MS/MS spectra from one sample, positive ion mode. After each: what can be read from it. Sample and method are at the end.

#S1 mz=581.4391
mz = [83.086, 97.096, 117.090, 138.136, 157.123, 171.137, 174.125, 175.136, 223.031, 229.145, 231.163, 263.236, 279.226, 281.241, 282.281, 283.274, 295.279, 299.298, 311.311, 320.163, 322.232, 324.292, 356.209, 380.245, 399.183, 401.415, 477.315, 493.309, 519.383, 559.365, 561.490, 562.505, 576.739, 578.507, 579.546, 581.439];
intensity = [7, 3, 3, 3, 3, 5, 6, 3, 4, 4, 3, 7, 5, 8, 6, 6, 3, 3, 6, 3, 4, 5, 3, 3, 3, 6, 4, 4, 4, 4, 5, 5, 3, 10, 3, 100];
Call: Best ion formula, uncertain: C32H62NaO7+. This ion alone may not settle the call. Retention time: 556 s.

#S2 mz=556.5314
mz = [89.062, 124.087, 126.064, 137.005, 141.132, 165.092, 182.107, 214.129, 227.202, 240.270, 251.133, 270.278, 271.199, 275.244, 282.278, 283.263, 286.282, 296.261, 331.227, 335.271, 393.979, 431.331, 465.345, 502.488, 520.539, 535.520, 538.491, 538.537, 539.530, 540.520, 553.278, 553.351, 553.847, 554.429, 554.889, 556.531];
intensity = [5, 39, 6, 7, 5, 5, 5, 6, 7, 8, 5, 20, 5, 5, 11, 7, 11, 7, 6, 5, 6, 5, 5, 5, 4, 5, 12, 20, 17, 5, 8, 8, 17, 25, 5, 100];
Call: Ion formula C34H70NO4+; adduct and structure open. A better scan would help confirm this. Retention time: 556 s.

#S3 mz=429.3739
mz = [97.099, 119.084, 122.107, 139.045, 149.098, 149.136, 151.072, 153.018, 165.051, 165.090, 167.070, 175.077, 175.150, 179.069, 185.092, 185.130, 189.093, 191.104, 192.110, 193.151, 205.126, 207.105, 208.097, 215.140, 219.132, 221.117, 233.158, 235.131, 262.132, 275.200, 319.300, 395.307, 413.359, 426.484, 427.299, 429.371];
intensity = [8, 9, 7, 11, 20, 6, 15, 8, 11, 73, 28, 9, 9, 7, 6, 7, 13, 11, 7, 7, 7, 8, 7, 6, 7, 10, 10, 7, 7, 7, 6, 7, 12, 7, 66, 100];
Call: Ion formula C29H49O2+; adduct and structure open. A better scan would help confirm this. Retention time: 556 s.

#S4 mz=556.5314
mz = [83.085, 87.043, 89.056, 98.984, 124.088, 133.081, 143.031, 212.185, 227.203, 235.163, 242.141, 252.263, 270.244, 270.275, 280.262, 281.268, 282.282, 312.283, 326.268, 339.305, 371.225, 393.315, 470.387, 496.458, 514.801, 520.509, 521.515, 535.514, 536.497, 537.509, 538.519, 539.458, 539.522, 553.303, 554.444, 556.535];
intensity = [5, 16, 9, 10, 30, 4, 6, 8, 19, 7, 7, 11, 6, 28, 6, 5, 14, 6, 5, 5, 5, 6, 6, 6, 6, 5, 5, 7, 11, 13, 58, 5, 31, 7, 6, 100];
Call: Mass differences fit H2O to 538.519. Tentative formulas, best first: C34H70NO4+, score 0.52. If right, neutral C34H69NO4, [M+H]+. If C34H70NO4+: fragments: 538.519 C34H68NO3+, 280.262 C18H34NO+, 87.043 C4H7O2+, 83.085 C6H11+. Retention time: 557 s.

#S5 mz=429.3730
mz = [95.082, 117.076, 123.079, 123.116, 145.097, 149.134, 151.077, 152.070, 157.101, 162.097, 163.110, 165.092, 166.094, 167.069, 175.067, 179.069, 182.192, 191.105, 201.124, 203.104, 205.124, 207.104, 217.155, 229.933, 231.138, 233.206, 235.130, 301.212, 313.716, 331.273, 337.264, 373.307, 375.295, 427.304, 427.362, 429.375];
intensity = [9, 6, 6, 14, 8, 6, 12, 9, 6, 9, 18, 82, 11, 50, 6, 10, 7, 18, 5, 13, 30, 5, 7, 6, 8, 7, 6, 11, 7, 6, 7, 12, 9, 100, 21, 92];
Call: Low-mass fragments fit 157.101 C12H13+, 152.070 C8H10NO2+, 123.116 C9H15+. Retention time: 557 s.

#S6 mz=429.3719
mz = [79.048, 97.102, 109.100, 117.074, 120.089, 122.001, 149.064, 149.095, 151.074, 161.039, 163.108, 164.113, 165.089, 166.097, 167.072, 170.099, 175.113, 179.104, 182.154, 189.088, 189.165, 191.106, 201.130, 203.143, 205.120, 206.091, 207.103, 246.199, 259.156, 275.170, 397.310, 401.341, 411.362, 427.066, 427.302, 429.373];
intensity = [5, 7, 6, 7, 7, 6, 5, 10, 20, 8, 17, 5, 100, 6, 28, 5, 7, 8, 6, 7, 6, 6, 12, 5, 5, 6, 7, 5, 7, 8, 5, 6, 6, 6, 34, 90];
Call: Ion formula C29H49O2+; adduct and structure open. Much of the strong signal is not assigned to this ion. Retention time: 558 s.

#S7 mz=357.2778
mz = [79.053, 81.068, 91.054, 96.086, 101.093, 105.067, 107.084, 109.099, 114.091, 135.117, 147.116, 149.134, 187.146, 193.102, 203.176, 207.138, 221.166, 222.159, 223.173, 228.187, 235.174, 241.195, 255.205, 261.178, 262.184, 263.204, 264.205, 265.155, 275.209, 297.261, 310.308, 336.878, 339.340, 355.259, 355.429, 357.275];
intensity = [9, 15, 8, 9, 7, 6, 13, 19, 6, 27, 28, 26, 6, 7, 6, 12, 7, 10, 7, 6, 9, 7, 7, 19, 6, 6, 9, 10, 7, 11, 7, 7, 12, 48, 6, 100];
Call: Best ion formula, uncertain: C24H37O2+. A better scan would help confirm this. Retention time: 559 s.

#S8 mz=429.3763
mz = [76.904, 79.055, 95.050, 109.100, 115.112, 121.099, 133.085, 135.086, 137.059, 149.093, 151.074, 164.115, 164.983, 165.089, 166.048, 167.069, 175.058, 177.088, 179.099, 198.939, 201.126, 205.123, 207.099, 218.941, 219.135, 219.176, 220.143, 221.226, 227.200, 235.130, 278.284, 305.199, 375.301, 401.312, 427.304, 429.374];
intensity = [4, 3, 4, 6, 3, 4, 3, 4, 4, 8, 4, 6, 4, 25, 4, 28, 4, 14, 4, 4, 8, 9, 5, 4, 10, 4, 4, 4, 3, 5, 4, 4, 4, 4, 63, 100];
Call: Low-mass fragments fit 133.085 C6H13O3+, 115.112 C7H15O+, 109.100 C8H13+. Retention time: 560 s.

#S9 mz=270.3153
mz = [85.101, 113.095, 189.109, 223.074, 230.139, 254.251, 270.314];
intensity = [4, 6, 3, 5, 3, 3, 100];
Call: Best ion formula, uncertain: C18H40N+. Retention time: 560 s.

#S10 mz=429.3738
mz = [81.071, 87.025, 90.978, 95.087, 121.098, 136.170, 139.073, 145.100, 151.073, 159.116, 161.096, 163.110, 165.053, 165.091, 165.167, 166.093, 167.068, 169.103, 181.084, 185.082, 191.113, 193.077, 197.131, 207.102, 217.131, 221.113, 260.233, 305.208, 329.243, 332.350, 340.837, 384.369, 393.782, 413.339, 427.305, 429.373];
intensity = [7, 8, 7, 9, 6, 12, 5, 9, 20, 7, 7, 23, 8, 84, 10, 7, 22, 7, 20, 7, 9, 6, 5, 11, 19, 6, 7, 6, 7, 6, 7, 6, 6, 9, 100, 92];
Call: Best ion formula, uncertain: C29H49O2+. A better scan would help confirm this. Retention time: 561 s.

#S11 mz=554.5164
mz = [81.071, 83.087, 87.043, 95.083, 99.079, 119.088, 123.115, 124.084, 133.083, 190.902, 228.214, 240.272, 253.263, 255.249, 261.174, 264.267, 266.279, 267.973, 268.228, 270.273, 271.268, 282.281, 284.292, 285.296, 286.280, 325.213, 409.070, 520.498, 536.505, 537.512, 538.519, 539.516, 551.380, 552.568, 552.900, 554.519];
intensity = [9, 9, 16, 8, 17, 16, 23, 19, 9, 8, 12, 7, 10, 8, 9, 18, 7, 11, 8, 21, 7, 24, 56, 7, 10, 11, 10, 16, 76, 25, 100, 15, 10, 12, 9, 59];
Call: Mass differences fit H2O to 536.505. Low-mass fragments fit 123.115 C9H15+, 87.043 C4H7O2+. Retention time: 561 s.

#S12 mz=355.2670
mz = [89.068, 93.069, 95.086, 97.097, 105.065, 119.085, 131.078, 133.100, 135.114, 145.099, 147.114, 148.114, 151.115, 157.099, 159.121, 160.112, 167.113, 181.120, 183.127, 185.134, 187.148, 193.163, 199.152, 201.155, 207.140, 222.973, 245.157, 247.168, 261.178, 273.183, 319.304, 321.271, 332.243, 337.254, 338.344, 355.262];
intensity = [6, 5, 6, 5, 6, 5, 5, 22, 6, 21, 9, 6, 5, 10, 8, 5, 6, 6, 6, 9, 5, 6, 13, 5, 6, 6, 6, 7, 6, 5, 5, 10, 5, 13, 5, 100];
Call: Low-mass fragments fit 133.100 C10H13+, 119.085 C9H11+, 105.065 C3H9N2O2+, 93.069 C7H9+. Retention time: 562 s.

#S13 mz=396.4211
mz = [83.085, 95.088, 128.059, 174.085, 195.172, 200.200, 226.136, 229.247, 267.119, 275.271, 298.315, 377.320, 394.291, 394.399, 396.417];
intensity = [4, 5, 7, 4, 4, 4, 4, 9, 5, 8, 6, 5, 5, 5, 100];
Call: Best ion formula, uncertain: C26H54NO+. A better scan would help confirm this. Retention time: 563 s.

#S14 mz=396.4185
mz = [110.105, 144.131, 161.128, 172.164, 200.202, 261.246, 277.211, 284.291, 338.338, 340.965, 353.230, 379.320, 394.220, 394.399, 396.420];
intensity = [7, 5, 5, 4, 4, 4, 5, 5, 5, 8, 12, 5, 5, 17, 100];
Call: Best ion formula, uncertain: C26H54NO+. A better scan would help confirm this. Retention time: 564 s.

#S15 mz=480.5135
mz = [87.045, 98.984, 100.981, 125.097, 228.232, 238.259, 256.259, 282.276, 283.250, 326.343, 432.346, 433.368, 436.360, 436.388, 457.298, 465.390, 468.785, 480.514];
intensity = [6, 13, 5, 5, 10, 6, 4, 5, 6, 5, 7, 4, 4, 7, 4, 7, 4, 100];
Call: Best ion formula, uncertain: C32H66NO+. A better scan would help confirm this. Retention time: 567 s.

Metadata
Sample origin: Homo sapiens
Mass spectrometer: maXis impact HD
Preparation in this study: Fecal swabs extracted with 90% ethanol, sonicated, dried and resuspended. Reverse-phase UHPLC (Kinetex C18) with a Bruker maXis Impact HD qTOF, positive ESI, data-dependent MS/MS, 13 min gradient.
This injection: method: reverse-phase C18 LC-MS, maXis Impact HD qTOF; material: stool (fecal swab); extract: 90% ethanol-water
Study: American Gut Phase 1 - Metabolomics
